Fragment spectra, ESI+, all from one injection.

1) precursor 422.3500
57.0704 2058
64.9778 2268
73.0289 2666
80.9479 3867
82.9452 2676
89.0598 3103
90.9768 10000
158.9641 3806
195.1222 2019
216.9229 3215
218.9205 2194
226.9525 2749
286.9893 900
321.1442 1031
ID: Fragments with one fitting formula: 89.0598 C4H9O2+, 73.0289 C3H5O2+, 57.0704 C4H9+. No formula scored well. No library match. RT 7.1 min.

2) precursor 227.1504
70.0655 10000 <C4H8N+>
87.0441 1774 <C4H7O2+>
89.0599 939
103.0390 1842
112.0869 6812 <C5H10N3+>
149.0596 796
163.0968 1270
163.9401 876
181.0490 1405
182.0438 682
182.0928 1028 <C8H12N3O2+ loss of C2H7N>
183.0651 995
195.1225 1073
227.1493 1042 <precursor>
ID: Ion formula probably C10H19N4O2+. Estimated probability 0.52. RT 0.6 min.

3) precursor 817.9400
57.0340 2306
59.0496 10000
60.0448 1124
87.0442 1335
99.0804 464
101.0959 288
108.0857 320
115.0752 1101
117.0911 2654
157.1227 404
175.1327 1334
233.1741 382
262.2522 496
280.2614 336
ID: Fragments with one fitting formula: 87.0442 C4H7O2+, 60.0448 C2H6NO+, 59.0496 C3H7O+, 57.0340 C3H5O+. No formula scored well. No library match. RT 7.1 min.

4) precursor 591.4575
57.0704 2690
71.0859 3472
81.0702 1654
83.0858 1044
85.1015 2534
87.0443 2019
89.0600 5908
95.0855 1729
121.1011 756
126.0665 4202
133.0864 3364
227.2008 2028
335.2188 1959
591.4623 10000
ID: Fragments with one fitting formula: 133.0864 C6H13O3+, 121.1011 C9H13+, 95.0855 C7H11+, 89.0600 C4H9O2+, 87.0443 C4H7O2+, 85.1015 C6H13+, 83.0858 C6H11+, 81.0702 C6H9+, 71.0859 C5H11+, 57.0704 C4H9+. No formula scored well. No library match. RT 5.7 min.

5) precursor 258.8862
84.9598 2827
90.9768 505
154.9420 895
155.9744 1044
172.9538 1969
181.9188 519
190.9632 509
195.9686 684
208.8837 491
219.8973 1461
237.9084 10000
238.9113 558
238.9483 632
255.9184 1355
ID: Likely inorganic or metal-containing ion. Estimated probability 0.80. RT 7.9 min.

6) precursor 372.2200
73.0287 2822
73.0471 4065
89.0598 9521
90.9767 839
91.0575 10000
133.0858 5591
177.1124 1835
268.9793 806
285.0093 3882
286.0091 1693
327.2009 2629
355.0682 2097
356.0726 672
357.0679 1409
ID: Fragments with one fitting formula: 89.0598 C4H9O2+, 73.0287 C3H5O2+. No formula scored well. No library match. RT 8.1 min.

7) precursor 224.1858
55.0547 1041 <C4H7+>
57.0703 1247 <C4H9+ (piece *CCCC)>
71.0494 1141 <C4H7O+>
89.0597 10000 <C4H9O2+ (piece *CCOCCO)>
99.0440 1410 <C5H7O2+>
101.0961 1726 <C6H13O+ (piece *CCOCCCC)>
133.0858 3022
137.0960 2097
145.1222 1399 <C8H17O2+ (piece *CCOCCOCCCC)>
149.0961 1069
151.0965 3450 <C6H15O4+ (piece *OCCOCCOCCO)>
189.1273 933
207.1380 8003
207.1590 3748 <C10H23O4+ loss of NH3>
ID: [M+NH4]+ of C10H22O4, probably Triethylene glycol monobutyl ether, CCCCOCCOCCOCCO. Likely class: Organooxygen compounds. Estimated probability 0.88. RT 2.4 min.
Ranked candidates for C10H22O4 [M+NH4]+: Triethylene glycol monobutyl ether, CCCCOCCOCCOCCO, p=88% | something else, p=12%

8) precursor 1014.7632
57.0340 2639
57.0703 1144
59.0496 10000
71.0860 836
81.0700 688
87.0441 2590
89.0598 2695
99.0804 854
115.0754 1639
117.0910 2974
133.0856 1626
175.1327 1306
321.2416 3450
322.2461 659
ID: Fragments with one fitting formula: 89.0598 C4H9O2+, 87.0441 C4H7O2+, 81.0700 C6H9+, 71.0860 C5H11+, 59.0496 C3H7O+, 57.0703 C4H9+, 57.0340 C3H5O+. No formula scored well. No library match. RT 5.6 min.

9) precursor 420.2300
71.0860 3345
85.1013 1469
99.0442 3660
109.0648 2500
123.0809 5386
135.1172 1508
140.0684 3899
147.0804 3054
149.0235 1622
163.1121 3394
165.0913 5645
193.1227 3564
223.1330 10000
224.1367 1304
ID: Fragments with one fitting formula: 163.1121 C11H15O+, 135.1172 C10H15+, 123.0809 C8H11O+, 99.0442 C5H7O2+, 85.1013 C6H13+, 71.0860 C5H11+. No formula scored well. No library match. RT 0.8 min.

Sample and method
Source: Homo sapiens
MS platform: Q Exactive
Material: oral cavity swab
Extract: ethanol-water (9:1)
Method: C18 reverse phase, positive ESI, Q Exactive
Time: day 0
